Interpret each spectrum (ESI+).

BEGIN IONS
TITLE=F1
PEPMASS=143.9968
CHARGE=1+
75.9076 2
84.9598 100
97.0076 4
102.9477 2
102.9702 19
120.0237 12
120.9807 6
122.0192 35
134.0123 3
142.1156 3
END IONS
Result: Reads as inorganic or metal-containing ion. A better scan would help confirm this. Confidence 0.78. Retention 0.1 min.

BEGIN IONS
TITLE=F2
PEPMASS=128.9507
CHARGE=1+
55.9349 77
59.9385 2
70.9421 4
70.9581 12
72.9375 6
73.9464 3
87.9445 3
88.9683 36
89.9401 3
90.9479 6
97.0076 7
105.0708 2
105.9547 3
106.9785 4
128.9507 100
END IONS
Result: Reads as inorganic or metal-containing ion. Confidence 0.80. Retention 0.1 min.

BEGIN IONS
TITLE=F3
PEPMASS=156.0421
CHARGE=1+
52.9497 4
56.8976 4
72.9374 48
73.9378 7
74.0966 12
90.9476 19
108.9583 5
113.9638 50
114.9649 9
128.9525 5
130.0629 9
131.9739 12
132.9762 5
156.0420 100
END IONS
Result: Reads as inorganic or metal-containing ion. A better scan would help confirm this. Confidence 0.78. Retention 0.1 min.

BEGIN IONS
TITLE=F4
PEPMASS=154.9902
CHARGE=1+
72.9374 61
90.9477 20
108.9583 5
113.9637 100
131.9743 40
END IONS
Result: Reads as inorganic or metal-containing ion. Confidence 0.80. Retention 0.2 min.

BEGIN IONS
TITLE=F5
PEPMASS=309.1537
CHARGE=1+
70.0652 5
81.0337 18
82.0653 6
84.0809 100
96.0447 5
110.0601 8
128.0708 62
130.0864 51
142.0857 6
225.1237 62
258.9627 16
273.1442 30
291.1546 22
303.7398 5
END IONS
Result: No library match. Formula: undetermined. Fragments with one fitting formula: 130.0864 C6H12NO2+, 128.0708 C6H10NO2+, 110.0601 C6H8NO+, 96.0447 C5H6NO+, 84.0809 C5H10N+, 82.0653 C5H8N+, 81.0337 C5H5O+, 70.0652 C4H8N+. Possible markers: 84.0809 (lysine or pipecolate immonium). Retention 0.2 min.

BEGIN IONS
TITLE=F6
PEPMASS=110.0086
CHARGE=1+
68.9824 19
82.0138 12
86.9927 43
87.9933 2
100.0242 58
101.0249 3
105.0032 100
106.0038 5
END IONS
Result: Likely magnesium adduct ion: MgC3H4NO2+. Confidence 0.96. Retention 0.2 min.

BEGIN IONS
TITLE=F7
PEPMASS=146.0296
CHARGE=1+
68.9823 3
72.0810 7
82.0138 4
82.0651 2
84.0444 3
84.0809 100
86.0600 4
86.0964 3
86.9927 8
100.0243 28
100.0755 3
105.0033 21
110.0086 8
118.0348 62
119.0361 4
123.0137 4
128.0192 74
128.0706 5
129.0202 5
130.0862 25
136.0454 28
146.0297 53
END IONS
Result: Likely magnesium adduct ion: MgC3H8NO4+. Confidence 0.67. Retention 0.2 min.

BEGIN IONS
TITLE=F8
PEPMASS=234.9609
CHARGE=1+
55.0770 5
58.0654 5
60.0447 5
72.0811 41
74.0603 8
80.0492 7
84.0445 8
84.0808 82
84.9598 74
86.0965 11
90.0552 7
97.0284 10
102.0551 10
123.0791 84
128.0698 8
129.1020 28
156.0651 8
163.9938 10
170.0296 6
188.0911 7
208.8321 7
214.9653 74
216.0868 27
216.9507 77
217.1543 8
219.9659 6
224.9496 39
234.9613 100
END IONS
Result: Reads as inorganic or metal-containing ion. A better scan would help confirm this. Confidence 0.78. Retention 0.2 min.

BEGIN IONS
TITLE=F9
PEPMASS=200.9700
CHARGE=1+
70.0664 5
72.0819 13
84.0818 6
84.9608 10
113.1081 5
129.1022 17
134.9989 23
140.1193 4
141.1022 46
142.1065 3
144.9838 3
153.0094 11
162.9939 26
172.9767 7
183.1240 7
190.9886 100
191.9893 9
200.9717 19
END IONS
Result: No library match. Formula: undetermined. Retention 0.2 min.

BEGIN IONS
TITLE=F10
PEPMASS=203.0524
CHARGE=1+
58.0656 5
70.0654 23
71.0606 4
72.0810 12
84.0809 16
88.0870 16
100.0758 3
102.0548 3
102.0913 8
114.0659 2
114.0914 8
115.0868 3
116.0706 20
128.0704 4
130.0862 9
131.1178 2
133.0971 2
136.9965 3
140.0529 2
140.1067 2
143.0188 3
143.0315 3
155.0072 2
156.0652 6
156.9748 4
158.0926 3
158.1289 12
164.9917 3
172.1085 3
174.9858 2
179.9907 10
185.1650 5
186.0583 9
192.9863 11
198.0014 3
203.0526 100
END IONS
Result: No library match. Formula: undetermined. Neutral losses: C2H4O2 to 143.0315. Fragments with one fitting formula: 71.0606 C3H7N2+. Retention 0.2 min.

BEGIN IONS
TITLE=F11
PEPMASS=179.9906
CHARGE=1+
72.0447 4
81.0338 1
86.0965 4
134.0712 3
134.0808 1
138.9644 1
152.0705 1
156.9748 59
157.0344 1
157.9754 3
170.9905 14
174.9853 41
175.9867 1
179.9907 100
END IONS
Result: Reads as inorganic or metal-containing ion. Confidence 0.80. Retention 0.2 min.

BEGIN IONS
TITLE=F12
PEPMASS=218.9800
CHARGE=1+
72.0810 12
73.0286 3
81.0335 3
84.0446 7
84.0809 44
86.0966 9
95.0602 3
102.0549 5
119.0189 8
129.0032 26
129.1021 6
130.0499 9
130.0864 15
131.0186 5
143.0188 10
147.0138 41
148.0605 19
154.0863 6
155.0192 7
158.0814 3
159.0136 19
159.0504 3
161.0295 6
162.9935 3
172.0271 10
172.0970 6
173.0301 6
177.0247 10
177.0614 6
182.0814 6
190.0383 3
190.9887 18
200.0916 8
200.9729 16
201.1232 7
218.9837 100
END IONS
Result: Reads as inorganic or metal-containing ion. A better scan would help confirm this. Confidence 0.78. Retention 0.2 min.

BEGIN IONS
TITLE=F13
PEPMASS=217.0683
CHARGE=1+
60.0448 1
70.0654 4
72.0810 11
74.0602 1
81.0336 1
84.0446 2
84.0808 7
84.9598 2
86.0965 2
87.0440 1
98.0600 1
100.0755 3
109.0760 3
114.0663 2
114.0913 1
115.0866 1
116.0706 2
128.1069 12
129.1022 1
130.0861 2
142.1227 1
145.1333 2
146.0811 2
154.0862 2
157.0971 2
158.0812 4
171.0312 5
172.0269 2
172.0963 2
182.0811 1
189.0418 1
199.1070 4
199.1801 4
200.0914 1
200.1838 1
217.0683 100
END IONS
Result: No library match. Formula: undetermined. Fragments with one fitting formula: 114.0663 C4H8N3O+, 109.0760 C6H9N2+, 98.0600 C5H8NO+, 87.0440 C4H7O2+, 84.0446 C4H6NO+, 81.0336 C5H5O+, 74.0602 C3H8NO+, 70.0654 C4H8N+, 60.0448 C2H6NO+. Possible markers: 70.0654 (proline immonium). Retention 0.3 min.

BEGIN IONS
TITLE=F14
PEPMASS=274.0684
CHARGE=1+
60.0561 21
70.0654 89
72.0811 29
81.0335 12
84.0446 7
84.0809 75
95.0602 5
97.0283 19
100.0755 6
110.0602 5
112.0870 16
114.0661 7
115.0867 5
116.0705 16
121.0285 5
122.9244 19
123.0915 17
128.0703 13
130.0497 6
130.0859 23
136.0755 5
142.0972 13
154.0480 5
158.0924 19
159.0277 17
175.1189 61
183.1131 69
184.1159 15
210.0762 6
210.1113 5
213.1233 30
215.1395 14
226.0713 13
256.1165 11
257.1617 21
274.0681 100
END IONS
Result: Tentative composition C12H13NNaO5+. Another ion of the same compound would help confirm this. Retention 0.3 min.

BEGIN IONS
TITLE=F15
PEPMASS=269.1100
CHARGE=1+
55.0548 2 C4H7+
56.0500 2 C3H6N+
70.0652 6 C4H8N+
72.0447 3 C3H6NO+
72.0811 4 C4H10N+
84.0809 43 C5H10N+
86.0964 4 C5H12N+
88.0216 5
101.0595 6 C5H9O2+
108.0444 4 C6H6NO+
109.0759 7 C6H9N2+
110.0713 18
122.0602 2 C7H8NO+
122.0712 4
124.0393 2 C6H6NO2+
126.0549 5 C6H8NO2+
130.0861 11 C6H12NO2+
134.0270 10
136.0618 5
137.0459 3
140.0705 23 C7H10NO2+
152.0705 6 C8H10NO2+
156.0769 12
169.0970 4 C8H13N2O2+
178.1106 2
179.1178 12
180.1137 4
191.0818 4 C10H11N2O2+ (loss of H7NaO3)
210.0728 7 C8H13NNaO4+ (loss of C2H5NO)
213.0010 2
224.1288 5
227.0171 3
233.0920 5
251.1006 8 C10H16N2NaO4+ (loss of H2O)
252.0862 3
269.1115 100 C10H18N2NaO5+ precursor
END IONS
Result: Likely formula C10H18N2O5 ([M+Na]+, ion C10H18N2NaO5+). Another ion of the same compound would help confirm this. Confidence 0.72. Retention 0.3 min.

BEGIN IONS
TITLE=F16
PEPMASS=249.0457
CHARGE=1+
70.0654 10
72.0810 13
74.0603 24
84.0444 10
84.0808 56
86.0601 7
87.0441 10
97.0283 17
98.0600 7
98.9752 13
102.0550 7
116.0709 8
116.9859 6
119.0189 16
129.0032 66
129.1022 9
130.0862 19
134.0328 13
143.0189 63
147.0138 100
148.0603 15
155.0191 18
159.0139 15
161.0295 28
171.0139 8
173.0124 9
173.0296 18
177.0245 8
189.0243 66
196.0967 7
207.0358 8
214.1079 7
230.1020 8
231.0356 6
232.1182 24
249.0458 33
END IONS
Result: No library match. Formula: undetermined. Neutral losses: C2H4O2 to 189.0243. Retention 0.3 min.

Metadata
Species: Mus musculus
Instrument: Q Exactive
Study design: Male C57BL/6N mice were immunized with heat-killed Mycobacterium vaccae or vehicle, then kept under normal light:dark cycles or chronic disruption of rhythms, with some exposed to social defeat. Fecal metabolomes were profiled by LC-MS/MS on days -1, 48 and 62 to test effects of immunization and rhythm disruption.
Preparation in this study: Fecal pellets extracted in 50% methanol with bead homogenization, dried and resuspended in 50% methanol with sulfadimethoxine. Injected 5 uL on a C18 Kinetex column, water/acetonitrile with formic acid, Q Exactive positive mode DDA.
Material: feces
Setting: normal light:dark cycle
Method: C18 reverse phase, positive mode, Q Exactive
Time: day 62
Treatment: heat-killed Mycobacterium vaccae immunization (vs vehicle)
Latitude and longitude as deposited: 40.10 N, 107.25 W
Strain: C57BL/6N
Social defeat: SD
Title: ONR Primary - Stool
Repository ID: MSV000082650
